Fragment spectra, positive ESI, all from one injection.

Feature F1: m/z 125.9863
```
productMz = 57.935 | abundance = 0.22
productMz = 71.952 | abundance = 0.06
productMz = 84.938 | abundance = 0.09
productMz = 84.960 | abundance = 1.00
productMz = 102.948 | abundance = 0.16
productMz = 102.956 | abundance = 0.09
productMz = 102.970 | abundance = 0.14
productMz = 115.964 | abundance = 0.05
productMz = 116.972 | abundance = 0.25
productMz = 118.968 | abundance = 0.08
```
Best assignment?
Likely inorganic or metal-containing ion. Confidence 0.80. Retention 5.3 min.

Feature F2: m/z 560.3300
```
productMz = 60.081 | abundance = 0.07 | annotation = C3H10N+
productMz = 86.097 | abundance = 0.19 | annotation = C5H12N+
productMz = 104.107 | abundance = 0.85 | annotation = C5H14NO+
productMz = 125.000 | abundance = 0.09
productMz = 184.073 | abundance = 1.00
productMz = 542.322 | abundance = 0.08 | annotation = C26H50NNaO7P+ (H2O lost)
```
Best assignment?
Ion formula probably C26H52NNaO8P+. Another ion of the same compound would help confirm this. Confidence 0.80. Retention 5.2 min.

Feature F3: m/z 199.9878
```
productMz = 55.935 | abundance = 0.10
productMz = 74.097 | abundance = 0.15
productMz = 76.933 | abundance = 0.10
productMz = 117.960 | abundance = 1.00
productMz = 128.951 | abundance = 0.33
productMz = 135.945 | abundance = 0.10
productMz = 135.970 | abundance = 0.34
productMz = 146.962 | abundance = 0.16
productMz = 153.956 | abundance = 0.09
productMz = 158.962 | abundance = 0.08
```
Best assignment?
Likely inorganic or metal-containing ion. Confidence 0.80. Retention 4.9 min.

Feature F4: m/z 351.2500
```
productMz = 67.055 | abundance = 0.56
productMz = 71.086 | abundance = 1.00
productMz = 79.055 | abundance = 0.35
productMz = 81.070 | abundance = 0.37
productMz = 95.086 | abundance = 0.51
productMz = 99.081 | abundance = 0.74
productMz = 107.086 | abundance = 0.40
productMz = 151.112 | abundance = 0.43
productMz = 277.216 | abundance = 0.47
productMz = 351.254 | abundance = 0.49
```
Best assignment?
Low-mass fragments fit 151.112 C10H15O+, 107.086 C8H11+, 99.081 C6H11O+, 95.086 C7H11+, 81.070 C6H9+, 79.055 C6H7+, 71.086 C5H11+, 67.055 C5H7+. Retention 4.9 min.

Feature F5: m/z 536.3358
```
productMz = 86.097 | abundance = 0.19 | annotation = C5H12N+
productMz = 104.107 | abundance = 0.70 | annotation = C5H14NO+
productMz = 125.000 | abundance = 0.06 | annotation = C2H6O4P+
productMz = 184.074 | abundance = 1.00 | annotation = C5H15NO4P+
productMz = 518.325 | abundance = 0.13 | annotation = C26H49NO7P+ (H2O lost)
```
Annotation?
Tentatively the lipid LPC 18:2;O (C26H50NO8P, [M+H]+). Confidence 0.95. Retention 5.0 min.

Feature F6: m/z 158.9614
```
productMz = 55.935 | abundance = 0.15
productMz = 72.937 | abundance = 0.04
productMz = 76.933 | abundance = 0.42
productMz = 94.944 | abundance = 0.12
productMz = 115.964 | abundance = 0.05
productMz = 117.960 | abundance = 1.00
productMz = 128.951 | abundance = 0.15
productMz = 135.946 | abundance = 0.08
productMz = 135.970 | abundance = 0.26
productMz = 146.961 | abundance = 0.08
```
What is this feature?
Likely inorganic or metal-containing ion. Confidence 0.80. Retention 5.1 min.

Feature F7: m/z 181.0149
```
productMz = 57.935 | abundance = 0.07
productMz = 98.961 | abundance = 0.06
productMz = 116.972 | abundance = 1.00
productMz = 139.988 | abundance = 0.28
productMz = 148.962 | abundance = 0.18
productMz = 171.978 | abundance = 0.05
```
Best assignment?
Likely inorganic or metal-containing ion. Confidence 0.80. Retention 5.4 min.

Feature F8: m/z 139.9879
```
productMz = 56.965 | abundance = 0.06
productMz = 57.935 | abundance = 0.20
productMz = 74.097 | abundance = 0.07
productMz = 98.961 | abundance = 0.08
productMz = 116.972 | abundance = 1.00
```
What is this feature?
Likely inorganic or metal-containing ion. This scan alone may not settle the call. Confidence 0.78. Retention 4.9 min.

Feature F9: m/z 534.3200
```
productMz = 86.097 | abundance = 0.23 | annotation = C5H12N+
productMz = 104.107 | abundance = 0.90 | annotation = C5H14NO+
productMz = 184.074 | abundance = 1.00 | annotation = C5H15NO4P+
productMz = 534.319 | abundance = 0.10 | annotation = C26H49NO8P+ precursor
```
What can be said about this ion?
Likely the lipid PC 18:2 (C26H48NO8P, [M+H]+). Confidence 0.88. Retention 5.0 min.

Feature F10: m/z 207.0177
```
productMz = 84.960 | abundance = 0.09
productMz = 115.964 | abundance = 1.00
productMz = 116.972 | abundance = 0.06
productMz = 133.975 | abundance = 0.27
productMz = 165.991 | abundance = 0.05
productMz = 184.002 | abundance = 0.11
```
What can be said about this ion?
Likely inorganic or metal-containing ion. Confidence 0.80. Retention 5.4 min.

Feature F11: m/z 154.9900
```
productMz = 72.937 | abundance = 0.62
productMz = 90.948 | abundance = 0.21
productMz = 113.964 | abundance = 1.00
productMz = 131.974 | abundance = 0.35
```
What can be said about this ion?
Likely inorganic or metal-containing ion. Confidence 0.80. Retention 5.4 min.

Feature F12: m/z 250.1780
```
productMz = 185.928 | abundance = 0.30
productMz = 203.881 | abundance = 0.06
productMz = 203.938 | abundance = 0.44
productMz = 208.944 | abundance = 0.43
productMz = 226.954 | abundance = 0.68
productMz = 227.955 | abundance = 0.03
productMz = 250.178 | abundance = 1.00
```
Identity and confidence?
Likely inorganic or metal-containing ion. Confidence 0.80. Retention 4.7 min.

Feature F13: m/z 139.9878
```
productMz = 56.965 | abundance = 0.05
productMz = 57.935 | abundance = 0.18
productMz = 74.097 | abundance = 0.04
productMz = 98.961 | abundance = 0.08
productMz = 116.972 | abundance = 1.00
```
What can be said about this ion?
Likely inorganic or metal-containing ion. This scan alone may not settle the call. Confidence 0.78. Retention 5.4 min.

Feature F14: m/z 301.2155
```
productMz = 117.070 | abundance = 0.25 | annotation = C9H9+
productMz = 129.070 | abundance = 0.10 | annotation = C10H9+
productMz = 143.086 | abundance = 0.12 | annotation = C11H11+
productMz = 155.086 | abundance = 0.13 | annotation = C12H11+
productMz = 157.101 | abundance = 0.29 | annotation = C12H13+
productMz = 199.111 | abundance = 0.25 | annotation = C14H15O+
productMz = 217.159 | abundance = 0.13 | annotation = C15H21O+ (C5H8O lost)
productMz = 255.882 | abundance = 0.15
productMz = 283.206 | abundance = 0.13 | annotation = C20H27O+ (H2O lost)
productMz = 301.215 | abundance = 1.00 | annotation = C20H29O2+ precursor
```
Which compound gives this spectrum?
Ion formula probably C20H29O2+. Confidence 0.77. Retention 5.1 min.
Candidates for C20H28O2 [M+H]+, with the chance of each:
  17alpha-Methyl-17beta-hydroxyandrosta-4,6-dien-3-one, CC12CCC(=O)C=C1C=CC1C2CCC2(C)C1CCC2(C)O 10%
  none of these 90%

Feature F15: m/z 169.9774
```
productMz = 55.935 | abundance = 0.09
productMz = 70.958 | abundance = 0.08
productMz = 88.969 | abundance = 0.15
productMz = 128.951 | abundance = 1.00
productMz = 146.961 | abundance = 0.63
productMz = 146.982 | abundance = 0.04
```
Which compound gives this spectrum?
Likely inorganic or metal-containing ion. Confidence 0.80. Retention 5.1 min.

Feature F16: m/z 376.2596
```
productMz = 57.070 | abundance = 0.11 | annotation = C4H9+ from *C(C)(C)C
productMz = 126.055 | abundance = 0.01 | annotation = C6H8NO2+
productMz = 209.129 | abundance = 0.08 | annotation = C11H17N2O2+
productMz = 218.129 | abundance = 0.03 | annotation = C12H16N3O+
productMz = 275.175 | abundance = 0.04 | annotation = C16H23N2O2+ from *c1cc(NC(=O)C(C)(C)C)cc(NC(=O)C(C)(C)C)c1
productMz = 292.201 | abundance = 0.06 | annotation = C16H26N3O2+ from *Nc1cc(NC(=O)C(C)(C)C)cc(NC(=O)C(C)(C)C)c1
productMz = 293.185 | abundance = 0.08 | annotation = C16H25N2O3+ (C5H9N lost)
productMz = 302.186 | abundance = 0.16 | annotation = C17H24N3O2+ (C4H10O lost)
productMz = 358.249 | abundance = 0.02 | annotation = C21H32N3O2+ (H2O lost)
productMz = 376.260 | abundance = 1.00 | annotation = C21H34N3O3+ precursor
```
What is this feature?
[M+H]+ of C21H33N3O3, probably CC(C)(C)C(=O)Nc1cc(NC(=O)C(C)(C)C)cc(NC(=O)C(C)(C)C)c1. Likely class: Benzene and substituted derivatives. Confidence 0.74. Retention 5.4 min.
Candidates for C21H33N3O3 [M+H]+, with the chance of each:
  CC(C)(C)C(=O)Nc1cc(NC(=O)C(C)(C)C)cc(NC(=O)C(C)(C)C)c1 74%
  none of these 26%

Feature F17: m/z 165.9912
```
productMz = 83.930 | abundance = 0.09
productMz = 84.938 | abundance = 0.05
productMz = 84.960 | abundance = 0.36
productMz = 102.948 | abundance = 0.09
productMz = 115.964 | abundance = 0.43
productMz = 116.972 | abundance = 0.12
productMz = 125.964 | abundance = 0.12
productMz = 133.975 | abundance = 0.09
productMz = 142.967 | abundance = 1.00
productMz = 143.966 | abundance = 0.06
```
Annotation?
Likely inorganic or metal-containing ion. Confidence 0.80. Retention 4.7 min.

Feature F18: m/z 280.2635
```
productMz = 55.055 | abundance = 0.09 | annotation = C4H7+
productMz = 56.050 | abundance = 0.09 | annotation = C3H6N+
productMz = 67.055 | abundance = 0.08 | annotation = C5H7+
productMz = 69.070 | abundance = 0.08 | annotation = C5H9+
productMz = 81.070 | abundance = 0.11 | annotation = C6H9+
productMz = 95.086 | abundance = 0.14 | annotation = C7H11+
productMz = 192.911 | abundance = 0.14
productMz = 210.922 | abundance = 0.11
productMz = 250.253 | abundance = 0.11 | annotation = C17H32N+ (CH2O lost)
productMz = 280.263 | abundance = 1.00 | annotation = C18H34NO+ precursor
```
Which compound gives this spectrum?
The ion is C18H34NO+. Confidence 0.98. Retention 5.5 min.

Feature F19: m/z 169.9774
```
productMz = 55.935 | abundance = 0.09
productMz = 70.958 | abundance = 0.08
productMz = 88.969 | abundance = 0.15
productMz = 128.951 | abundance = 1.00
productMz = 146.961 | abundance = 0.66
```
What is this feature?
Likely inorganic or metal-containing ion. Confidence 0.80. Retention 5.7 min.

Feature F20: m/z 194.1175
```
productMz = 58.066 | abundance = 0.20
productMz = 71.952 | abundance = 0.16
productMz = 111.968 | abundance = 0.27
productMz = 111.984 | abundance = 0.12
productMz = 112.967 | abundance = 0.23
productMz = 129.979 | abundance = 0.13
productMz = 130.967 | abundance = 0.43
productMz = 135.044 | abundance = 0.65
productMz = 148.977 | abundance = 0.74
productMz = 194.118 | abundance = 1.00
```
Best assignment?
The ion is C11H16NO2+. Some main peaks are unassigned, so the spectrum may be mixed. Retention 5.2 min.

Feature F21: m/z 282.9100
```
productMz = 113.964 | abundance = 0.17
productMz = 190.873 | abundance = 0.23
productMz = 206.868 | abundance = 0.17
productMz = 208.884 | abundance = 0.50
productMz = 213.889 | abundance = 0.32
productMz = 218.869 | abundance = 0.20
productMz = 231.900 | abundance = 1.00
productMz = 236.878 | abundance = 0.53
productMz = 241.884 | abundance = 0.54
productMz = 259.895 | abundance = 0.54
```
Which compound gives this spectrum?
Likely inorganic or metal-containing ion. Confidence 0.80. Retention 5.4 min.

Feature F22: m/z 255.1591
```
productMz = 57.071 | abundance = 0.09 | annotation = C4H9+
productMz = 109.101 | abundance = 0.15 | annotation = C8H13+
productMz = 137.096 | abundance = 0.08 | annotation = C9H13O+
productMz = 139.076 | abundance = 0.11 | annotation = C8H11O2+
productMz = 149.133 | abundance = 0.13 | annotation = C11H17+
productMz = 151.148 | abundance = 0.09 | annotation = C11H19+
productMz = 167.143 | abundance = 0.10 | annotation = C11H19O+ (C3H4O3 lost)
productMz = 195.138 | abundance = 1.00 | annotation = C12H19O2+ (C2H4O2 lost)
productMz = 208.884 | abundance = 0.07
productMz = 255.160 | abundance = 0.08 | annotation = C14H23O4+ precursor
```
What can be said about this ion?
Ion C14H23O4+, likely [M+H]+ of C14H22O4; structure open. Confidence 0.90. Retention 4.8 min.

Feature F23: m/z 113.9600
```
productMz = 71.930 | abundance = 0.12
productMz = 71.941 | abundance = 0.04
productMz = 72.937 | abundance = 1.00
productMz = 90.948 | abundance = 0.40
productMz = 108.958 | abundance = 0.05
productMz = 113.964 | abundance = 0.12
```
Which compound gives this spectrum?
Likely inorganic or metal-containing ion. Confidence 0.80. Retention 5.1 min.

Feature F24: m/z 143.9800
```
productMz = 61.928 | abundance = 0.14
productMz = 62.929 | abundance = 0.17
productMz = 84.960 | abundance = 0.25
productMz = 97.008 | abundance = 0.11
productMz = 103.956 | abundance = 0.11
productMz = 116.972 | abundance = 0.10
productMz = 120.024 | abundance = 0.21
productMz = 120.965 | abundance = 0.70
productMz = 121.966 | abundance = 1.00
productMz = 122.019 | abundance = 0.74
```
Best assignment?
Likely inorganic or metal-containing ion. Confidence 0.80. Retention 5.3 min.

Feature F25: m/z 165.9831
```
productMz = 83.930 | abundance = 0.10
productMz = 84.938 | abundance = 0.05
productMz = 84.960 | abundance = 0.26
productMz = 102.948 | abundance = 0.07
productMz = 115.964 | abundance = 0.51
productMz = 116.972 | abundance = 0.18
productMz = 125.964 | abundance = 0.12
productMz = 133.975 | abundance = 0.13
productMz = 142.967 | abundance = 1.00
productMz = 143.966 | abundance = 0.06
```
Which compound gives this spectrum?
Likely inorganic or metal-containing ion. Confidence 0.80. Retention 5.4 min.

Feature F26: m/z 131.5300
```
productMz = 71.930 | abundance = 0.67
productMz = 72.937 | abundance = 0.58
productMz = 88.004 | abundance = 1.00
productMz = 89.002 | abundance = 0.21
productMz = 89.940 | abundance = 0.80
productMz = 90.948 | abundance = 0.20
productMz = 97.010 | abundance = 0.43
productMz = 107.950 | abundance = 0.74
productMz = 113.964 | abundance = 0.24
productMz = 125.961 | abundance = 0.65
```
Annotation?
Likely inorganic or metal-containing ion. Confidence 0.80. Retention 5.3 min.

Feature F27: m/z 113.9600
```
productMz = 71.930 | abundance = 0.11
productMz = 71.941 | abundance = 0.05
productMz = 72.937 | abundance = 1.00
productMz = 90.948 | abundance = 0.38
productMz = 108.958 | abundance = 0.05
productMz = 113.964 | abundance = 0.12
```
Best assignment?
Likely inorganic or metal-containing ion. Confidence 0.80. Retention 5.6 min.

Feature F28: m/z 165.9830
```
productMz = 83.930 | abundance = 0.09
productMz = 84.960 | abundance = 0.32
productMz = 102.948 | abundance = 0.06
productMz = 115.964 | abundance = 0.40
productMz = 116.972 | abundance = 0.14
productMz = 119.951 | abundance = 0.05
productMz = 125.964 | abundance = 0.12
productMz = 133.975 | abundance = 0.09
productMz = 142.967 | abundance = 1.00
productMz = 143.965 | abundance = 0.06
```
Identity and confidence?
Likely inorganic or metal-containing ion. Confidence 0.80. Retention 4.9 min.

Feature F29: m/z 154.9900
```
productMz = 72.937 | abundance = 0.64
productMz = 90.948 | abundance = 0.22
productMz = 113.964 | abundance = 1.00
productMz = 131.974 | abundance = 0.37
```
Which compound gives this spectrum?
Likely inorganic or metal-containing ion. Confidence 0.80. Retention 4.9 min.

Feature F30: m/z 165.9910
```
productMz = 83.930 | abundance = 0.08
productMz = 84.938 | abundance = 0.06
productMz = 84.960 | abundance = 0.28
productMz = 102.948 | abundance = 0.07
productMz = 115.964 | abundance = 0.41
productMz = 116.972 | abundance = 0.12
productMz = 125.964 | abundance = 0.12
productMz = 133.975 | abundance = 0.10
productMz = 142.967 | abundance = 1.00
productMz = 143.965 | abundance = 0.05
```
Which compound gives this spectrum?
Likely inorganic or metal-containing ion. Confidence 0.80. Retention 5.2 min.

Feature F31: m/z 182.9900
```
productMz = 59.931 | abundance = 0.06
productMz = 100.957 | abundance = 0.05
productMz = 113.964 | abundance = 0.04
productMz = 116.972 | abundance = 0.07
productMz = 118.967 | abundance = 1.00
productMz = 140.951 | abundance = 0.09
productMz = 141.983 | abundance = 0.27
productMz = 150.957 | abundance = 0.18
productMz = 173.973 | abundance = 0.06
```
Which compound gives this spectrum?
Likely inorganic or metal-containing ion. Confidence 0.80. Retention 4.8 min.

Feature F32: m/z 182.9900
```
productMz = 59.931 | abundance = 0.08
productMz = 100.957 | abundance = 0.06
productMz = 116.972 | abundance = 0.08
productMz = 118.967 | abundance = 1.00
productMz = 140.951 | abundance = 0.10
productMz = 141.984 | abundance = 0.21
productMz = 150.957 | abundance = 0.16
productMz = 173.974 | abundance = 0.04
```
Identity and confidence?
Likely inorganic or metal-containing ion. Confidence 0.80. Retention 5.3 min.

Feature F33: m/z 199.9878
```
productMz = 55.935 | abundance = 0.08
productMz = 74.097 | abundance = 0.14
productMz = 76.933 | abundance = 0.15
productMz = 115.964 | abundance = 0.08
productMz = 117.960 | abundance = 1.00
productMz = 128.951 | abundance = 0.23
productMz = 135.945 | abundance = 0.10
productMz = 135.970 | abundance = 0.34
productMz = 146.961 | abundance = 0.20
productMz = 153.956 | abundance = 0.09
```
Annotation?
Likely inorganic or metal-containing ion. Confidence 0.80. Retention 5.4 min.

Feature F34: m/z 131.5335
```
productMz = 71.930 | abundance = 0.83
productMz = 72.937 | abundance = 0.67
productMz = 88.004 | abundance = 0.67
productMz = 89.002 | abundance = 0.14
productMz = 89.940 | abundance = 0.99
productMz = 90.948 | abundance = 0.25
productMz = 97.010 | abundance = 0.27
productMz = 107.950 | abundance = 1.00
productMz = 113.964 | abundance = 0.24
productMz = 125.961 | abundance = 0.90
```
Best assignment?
Likely inorganic or metal-containing ion. Confidence 0.80. Retention 4.8 min.

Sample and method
Species: Mus musculus
MS platform: Q Exactive
Extract: methanol-water (1:1)
Method: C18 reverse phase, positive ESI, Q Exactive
Material: uterine cervix
Sex: female
Project: ABX 3D Mouse Plates 17-21
Tags: Antibiotics, mouse models
Repository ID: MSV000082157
